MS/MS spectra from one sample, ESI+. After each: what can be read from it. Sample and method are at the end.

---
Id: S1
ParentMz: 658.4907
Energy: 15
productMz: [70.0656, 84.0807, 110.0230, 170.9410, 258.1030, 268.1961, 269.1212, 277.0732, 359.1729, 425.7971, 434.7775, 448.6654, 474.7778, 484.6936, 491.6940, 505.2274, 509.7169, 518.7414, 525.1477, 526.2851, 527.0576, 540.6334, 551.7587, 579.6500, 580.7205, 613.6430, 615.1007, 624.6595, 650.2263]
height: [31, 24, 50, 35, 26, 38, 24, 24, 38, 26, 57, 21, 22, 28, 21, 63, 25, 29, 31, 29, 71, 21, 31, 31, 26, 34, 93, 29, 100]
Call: Not annotated. The spectrum may be mixed. Retention time: 350 s.

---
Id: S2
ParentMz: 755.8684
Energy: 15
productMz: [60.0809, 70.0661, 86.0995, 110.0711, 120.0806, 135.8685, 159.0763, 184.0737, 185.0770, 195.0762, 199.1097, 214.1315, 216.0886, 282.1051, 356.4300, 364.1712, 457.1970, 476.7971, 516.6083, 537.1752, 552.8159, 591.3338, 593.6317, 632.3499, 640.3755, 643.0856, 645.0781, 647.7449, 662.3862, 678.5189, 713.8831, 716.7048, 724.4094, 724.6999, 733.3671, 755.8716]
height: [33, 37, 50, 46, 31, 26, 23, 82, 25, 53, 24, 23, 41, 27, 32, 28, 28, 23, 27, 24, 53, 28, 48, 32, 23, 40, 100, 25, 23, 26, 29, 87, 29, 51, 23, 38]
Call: No annotation. The spectrum may be mixed. Retention time: 361 s.

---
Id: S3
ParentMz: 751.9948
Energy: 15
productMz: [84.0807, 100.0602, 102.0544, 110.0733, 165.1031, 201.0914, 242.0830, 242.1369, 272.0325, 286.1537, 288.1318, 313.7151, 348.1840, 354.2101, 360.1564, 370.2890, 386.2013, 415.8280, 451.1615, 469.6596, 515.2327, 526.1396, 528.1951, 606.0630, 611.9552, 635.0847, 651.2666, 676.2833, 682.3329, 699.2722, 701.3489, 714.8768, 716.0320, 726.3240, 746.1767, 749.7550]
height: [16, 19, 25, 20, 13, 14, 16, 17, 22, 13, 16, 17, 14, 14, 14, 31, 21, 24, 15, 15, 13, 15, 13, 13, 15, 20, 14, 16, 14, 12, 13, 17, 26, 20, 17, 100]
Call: Unknown. The spectrum may be mixed. Retention time: 365 s.

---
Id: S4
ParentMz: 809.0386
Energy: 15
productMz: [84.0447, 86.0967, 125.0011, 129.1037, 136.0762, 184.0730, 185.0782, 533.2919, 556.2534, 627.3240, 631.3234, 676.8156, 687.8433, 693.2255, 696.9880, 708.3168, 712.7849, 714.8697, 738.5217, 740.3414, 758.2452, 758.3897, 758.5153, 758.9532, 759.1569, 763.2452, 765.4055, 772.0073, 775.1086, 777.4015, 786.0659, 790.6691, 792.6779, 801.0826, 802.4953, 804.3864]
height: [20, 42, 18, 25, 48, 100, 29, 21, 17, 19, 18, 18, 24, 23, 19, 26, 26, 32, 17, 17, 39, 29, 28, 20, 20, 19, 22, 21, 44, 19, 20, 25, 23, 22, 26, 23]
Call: No annotation. The spectrum may be mixed. Retention time: 370 s.

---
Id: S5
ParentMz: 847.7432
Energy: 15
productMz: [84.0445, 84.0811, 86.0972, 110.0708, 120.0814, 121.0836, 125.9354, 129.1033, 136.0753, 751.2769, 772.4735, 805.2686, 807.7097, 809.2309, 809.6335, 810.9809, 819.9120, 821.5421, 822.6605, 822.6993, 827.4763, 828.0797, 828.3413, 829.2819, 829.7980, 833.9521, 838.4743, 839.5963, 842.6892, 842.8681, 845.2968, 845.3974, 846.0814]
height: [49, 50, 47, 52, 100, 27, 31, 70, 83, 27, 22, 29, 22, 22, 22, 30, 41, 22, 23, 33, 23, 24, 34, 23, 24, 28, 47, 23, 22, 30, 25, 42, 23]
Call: No confident match or formula. The spectrum may be mixed. Retention time: 371 s.

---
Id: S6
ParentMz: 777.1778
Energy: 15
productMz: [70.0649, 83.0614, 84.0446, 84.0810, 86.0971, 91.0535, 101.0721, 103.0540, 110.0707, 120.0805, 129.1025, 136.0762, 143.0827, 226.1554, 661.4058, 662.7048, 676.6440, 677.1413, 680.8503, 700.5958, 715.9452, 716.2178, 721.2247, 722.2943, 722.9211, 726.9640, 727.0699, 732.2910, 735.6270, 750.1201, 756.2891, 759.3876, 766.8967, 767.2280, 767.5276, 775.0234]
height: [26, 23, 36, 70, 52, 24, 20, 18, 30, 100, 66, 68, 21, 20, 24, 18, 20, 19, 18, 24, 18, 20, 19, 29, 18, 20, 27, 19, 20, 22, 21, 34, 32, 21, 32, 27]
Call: Not annotated. The spectrum may be mixed. Retention time: 373 s.

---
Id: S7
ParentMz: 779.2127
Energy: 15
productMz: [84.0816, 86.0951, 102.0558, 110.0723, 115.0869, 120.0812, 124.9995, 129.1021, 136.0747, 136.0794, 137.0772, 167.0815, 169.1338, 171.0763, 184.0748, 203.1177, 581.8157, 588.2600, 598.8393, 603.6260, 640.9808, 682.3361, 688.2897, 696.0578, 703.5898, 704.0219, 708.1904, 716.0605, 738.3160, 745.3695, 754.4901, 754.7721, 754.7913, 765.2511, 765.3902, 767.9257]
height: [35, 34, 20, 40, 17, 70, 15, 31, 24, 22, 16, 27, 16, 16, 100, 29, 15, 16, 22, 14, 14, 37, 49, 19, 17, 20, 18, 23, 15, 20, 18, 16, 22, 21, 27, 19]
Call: Not annotated. The spectrum may be mixed. Retention time: 377 s.

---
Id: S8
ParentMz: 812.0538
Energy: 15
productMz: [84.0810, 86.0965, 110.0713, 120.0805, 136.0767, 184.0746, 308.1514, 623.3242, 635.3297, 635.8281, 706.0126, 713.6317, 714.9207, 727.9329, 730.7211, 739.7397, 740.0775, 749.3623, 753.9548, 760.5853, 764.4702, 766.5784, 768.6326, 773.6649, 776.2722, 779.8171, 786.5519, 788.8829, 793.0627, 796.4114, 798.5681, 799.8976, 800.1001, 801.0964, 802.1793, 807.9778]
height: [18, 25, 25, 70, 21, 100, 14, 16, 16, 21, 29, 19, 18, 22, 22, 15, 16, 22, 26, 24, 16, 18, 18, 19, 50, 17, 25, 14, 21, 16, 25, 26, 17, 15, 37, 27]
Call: Unknown. The spectrum may be mixed. Retention time: 380 s.

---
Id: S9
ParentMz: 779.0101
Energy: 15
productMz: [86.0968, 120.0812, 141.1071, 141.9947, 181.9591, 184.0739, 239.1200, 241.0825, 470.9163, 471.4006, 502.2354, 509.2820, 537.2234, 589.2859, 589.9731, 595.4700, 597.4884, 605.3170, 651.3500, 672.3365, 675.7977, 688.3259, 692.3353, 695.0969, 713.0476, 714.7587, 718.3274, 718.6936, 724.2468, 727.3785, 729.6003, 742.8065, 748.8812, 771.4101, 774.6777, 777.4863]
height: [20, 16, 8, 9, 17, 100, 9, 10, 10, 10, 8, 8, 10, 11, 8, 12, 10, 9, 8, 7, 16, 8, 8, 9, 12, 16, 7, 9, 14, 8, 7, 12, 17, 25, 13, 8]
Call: Unknown. The spectrum may be mixed. Retention time: 382 s.

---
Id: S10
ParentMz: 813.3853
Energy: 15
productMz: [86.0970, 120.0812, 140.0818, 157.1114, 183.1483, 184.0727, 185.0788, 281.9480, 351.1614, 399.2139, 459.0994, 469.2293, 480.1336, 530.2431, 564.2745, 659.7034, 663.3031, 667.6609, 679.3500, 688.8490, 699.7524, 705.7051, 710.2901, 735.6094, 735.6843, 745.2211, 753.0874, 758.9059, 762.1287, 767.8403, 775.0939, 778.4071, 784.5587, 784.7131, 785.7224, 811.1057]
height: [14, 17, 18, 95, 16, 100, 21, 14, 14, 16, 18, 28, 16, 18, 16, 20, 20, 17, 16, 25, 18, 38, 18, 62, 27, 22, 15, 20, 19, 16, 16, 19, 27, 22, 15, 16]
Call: Unassigned. The spectrum may be mixed. Retention time: 387 s.

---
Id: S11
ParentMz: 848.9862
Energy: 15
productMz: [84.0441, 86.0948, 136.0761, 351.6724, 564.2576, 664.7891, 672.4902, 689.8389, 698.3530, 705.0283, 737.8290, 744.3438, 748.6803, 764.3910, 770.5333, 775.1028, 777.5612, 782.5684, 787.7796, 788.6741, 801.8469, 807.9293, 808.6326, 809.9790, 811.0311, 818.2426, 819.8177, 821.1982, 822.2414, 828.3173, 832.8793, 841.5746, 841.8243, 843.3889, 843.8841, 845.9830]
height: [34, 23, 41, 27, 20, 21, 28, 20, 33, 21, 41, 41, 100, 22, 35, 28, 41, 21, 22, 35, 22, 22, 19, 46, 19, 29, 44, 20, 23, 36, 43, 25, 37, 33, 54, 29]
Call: No confident match or formula. The spectrum may be mixed. Retention time: 402 s.

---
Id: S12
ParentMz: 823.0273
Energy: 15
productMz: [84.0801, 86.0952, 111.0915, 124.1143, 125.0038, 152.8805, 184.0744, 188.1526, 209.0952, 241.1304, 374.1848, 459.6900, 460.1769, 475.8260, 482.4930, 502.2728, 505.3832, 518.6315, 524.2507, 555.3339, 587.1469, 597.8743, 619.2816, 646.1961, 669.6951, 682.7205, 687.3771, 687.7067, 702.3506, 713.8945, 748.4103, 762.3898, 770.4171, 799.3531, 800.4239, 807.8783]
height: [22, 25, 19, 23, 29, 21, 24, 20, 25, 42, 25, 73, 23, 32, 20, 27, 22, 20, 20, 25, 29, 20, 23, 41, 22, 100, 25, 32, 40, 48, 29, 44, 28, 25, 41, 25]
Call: Not annotated. The spectrum may be mixed. Retention time: 407 s.

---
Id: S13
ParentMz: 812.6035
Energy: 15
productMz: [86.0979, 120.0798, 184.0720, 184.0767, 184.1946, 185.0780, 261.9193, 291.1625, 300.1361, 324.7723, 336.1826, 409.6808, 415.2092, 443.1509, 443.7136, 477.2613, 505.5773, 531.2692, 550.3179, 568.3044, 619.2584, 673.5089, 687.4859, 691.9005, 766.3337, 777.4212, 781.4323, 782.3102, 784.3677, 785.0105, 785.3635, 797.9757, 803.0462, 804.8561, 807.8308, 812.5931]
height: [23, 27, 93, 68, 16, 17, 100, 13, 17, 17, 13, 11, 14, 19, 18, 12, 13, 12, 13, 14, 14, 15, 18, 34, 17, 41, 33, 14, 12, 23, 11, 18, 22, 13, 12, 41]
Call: Tentative composition C46H85NO8P+. The selected precursor is its M+2 isotope peak. The spectrum may be mixed. Retention time: 423 s.

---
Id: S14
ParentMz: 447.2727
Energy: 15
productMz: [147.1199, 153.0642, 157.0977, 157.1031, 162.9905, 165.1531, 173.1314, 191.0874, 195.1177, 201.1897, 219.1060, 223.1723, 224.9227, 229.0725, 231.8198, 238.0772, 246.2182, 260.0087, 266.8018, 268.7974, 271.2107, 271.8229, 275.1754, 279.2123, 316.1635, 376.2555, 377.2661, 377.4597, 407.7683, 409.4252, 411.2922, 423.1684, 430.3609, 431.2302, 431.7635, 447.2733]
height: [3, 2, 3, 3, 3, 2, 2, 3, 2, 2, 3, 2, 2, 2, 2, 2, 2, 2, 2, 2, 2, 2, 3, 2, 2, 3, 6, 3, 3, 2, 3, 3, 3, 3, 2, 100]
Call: Likely multiply charged ion. Another ion of the same compound would help confirm this. Retention time: 474 s.

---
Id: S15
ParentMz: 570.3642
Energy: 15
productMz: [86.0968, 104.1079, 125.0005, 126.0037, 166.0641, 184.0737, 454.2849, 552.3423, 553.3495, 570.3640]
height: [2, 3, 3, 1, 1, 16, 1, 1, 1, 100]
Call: No annotation. Retention time: 533 s.

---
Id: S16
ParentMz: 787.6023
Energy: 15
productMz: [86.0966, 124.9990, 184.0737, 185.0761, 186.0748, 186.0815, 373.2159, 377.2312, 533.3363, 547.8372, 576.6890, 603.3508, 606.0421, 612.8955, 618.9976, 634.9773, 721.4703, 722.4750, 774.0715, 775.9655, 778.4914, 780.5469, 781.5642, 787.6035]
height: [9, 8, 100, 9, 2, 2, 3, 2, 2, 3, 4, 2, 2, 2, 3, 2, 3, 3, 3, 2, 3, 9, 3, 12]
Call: Tentative composition C44H85NO8P+. The selected precursor is its M+1 isotope peak. The spectrum may be mixed. Retention time: 623 s.

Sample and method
Mass spectrometer: Waters SYNAPT G2-S
